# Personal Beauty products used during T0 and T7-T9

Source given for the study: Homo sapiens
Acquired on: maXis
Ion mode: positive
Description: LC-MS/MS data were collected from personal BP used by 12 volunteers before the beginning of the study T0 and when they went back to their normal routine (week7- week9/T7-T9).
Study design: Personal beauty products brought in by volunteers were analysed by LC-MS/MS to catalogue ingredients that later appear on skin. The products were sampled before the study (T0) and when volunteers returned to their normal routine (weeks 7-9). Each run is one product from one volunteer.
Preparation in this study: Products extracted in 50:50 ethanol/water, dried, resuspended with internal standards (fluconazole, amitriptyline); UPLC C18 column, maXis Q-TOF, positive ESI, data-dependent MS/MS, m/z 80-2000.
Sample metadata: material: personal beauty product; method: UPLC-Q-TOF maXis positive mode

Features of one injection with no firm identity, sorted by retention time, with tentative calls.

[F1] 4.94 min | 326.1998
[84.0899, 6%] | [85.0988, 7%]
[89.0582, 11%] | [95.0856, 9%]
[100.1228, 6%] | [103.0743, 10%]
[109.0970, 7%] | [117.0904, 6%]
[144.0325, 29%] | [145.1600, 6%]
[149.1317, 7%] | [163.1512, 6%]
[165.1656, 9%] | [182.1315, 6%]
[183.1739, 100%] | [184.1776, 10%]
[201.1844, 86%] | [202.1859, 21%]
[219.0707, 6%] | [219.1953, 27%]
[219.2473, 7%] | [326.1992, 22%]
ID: Best ion formula, uncertain: C14H32NO5S+.
Peak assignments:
- 326.1992 C14H32NO5S+ precursor
- 219.1953 C12H27O3+
- 201.1844 C12H25O2+
- 183.1739 C12H23O+
- 149.1317 C11H17+
- 145.1600 C9H21O+
- 117.0904 C6H13O2+
- 103.0743 C5H11O2+
- 95.0856 C7H11+

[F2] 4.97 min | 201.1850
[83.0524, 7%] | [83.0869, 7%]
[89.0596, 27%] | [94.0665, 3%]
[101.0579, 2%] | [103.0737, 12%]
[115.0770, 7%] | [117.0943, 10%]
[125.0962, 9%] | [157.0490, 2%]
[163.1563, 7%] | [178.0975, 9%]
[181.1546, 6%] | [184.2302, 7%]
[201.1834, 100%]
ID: [M+H]+ of C12H24O2; a weak lead is Dodecanoic acid, CCCCCCCCCCCC(=O)O or something close to it.

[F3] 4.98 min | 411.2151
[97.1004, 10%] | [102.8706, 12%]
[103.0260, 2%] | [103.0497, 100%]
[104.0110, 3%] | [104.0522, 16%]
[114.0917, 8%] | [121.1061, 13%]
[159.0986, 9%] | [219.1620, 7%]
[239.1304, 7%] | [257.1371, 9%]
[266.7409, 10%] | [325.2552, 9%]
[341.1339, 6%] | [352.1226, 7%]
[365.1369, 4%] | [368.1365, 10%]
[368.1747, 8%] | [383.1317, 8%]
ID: Low-mass fragments fit 97.1004 C7H13+. No confident formula. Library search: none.

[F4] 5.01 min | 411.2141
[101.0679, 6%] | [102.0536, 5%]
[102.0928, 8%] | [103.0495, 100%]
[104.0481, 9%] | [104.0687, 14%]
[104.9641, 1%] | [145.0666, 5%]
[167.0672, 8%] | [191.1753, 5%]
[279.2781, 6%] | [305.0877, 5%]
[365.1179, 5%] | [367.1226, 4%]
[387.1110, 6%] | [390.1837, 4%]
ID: Low-mass fragments fit 103.0495 C3H7N2O2+, 102.0536 C4H8NO2+. No confident formula. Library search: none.

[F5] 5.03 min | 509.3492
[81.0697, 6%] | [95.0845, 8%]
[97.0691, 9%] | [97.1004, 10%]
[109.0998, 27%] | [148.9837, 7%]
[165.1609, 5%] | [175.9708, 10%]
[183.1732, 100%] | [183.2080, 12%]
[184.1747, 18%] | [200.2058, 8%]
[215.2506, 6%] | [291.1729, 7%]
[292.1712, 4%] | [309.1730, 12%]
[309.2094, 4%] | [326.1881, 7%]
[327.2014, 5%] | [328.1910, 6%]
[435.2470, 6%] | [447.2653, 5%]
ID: Low-mass fragments fit 97.1004 C7H13+, 81.0697 C6H9+. No confident formula. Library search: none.

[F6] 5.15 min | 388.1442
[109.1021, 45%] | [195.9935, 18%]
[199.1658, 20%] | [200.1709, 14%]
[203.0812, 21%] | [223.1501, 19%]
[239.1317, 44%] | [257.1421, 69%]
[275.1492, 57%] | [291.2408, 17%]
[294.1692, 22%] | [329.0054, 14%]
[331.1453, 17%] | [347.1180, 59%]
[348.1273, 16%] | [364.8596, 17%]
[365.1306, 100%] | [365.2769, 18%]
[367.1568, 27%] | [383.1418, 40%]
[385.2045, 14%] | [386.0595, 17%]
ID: Low-mass fragments fit 109.1021 C8H13+. No confident formula. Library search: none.

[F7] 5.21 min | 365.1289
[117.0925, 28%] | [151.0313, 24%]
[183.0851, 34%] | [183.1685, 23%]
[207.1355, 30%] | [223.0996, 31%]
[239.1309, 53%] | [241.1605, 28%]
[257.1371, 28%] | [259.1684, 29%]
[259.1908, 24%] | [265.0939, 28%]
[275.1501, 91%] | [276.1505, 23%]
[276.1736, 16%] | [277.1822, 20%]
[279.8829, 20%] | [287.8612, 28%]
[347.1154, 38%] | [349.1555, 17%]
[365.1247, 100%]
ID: Candidate ion formulas, none certain: C15H27O6P2+ 0.48; C16H21N4O4S+ 0.12. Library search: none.

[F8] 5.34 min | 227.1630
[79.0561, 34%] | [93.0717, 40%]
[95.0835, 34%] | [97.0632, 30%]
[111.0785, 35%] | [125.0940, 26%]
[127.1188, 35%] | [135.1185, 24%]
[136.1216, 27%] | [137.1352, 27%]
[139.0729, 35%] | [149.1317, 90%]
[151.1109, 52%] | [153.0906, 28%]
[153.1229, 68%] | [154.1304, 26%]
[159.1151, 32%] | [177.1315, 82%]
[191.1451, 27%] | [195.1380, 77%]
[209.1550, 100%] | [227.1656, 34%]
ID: Composition C13H23O3+; not identified further. A better scan would help confirm this. Much of the strong signal is not assigned to this ion.
